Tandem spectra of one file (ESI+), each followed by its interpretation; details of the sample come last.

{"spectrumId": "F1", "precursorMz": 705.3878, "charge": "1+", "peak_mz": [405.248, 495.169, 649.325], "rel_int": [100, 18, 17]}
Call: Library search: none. Ranked ion formulas (unconfirmed): C31H61O17+ (score 0.17, explains 67%). Mass differences fit C4H8 to 649.325. It comes off at 12.6 min.

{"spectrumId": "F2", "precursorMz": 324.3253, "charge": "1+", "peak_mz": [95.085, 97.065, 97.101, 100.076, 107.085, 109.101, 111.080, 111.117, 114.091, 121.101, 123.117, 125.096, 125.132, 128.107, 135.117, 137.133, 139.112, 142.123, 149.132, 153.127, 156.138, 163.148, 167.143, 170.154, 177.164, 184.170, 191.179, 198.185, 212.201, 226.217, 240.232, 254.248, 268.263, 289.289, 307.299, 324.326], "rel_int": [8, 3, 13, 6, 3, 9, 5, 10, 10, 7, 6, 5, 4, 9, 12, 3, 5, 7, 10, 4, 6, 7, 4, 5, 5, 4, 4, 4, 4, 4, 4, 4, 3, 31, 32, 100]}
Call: Fragment formulas: 307.299 C21H39O+, 289.289 C21H37+, 135.117 C10H15+, 97.101 C7H13+. C21H42NO+; most likely C21H41NO as [M+H]+. No structure assigned. Likely class: Fatty Acyls. (p = 0.94). It comes off at 12.6 min.

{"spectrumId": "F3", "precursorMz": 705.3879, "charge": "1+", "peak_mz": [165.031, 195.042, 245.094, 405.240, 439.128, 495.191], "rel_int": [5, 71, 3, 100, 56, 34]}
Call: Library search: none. Ranked ion formulas (unconfirmed): C35H63O10P2+ (score 0.12, explains 100%). It comes off at 12.7 min.

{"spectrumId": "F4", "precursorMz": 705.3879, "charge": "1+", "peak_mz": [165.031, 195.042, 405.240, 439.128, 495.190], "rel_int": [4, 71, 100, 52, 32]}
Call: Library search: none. Ranked ion formulas (unconfirmed): C35H63O10P2+ (score 0.12, explains 100%). It comes off at 12.4 min.

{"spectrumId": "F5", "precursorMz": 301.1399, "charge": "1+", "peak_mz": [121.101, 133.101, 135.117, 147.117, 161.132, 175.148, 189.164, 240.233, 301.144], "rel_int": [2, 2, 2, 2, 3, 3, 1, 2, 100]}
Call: Fragments: 175.148 C13H19+, 161.132 C12H17+, 121.101 C9H13+. C16H22NaO4+; most likely C16H22O4 as [M+Na]+. No structure assigned. (p = 0.78). It comes off at 12.5 min.
Possible structures for C16H22O4 [M+Na]+ (probability): Diisobutyl phthalate, CC(C)COC(=O)c1ccccc1C(=O)OCC(C)C (0.22); Dibutyl terephthalate, CCCCOC(=O)c1ccc(C(=O)OCCCC)cc1 (0.08); something else (0.70)

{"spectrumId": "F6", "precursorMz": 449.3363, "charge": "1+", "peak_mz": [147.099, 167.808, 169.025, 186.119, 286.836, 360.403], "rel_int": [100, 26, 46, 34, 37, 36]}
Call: Tentative composition C26H45N2O4+. This scan alone may not settle the call. It comes off at 12.5 min.

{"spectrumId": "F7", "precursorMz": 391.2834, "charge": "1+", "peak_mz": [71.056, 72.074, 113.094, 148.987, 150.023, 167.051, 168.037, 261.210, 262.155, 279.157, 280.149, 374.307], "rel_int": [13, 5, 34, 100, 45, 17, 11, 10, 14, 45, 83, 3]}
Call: Tentative composition C24H39O4+. This scan alone may not settle the call. Much of the strong signal is not assigned to this ion. It comes off at 12.4 min.

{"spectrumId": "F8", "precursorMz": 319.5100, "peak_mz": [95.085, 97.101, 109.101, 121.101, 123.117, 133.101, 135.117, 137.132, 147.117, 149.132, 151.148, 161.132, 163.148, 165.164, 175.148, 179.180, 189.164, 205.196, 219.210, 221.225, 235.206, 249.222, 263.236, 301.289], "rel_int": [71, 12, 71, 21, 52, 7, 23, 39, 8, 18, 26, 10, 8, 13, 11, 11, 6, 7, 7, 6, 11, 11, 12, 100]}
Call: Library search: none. No confident formula. Low-mass fragments fit 109.101 C8H13+, 97.101 C7H13+, 95.085 C7H11+. It comes off at 12.3 min.

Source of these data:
Sample origin: Homo sapiens
MS platform: LTQ Velos ETD
Method: lipidomics LC-MS/MS positive mode
Clinical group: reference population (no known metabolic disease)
Material: cerebrospinal fluid
Project: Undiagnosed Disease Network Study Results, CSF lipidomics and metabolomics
Tags: metabolomics, lipidomics, rare disease, undiagnosed diseases, cerebrospinal fluid
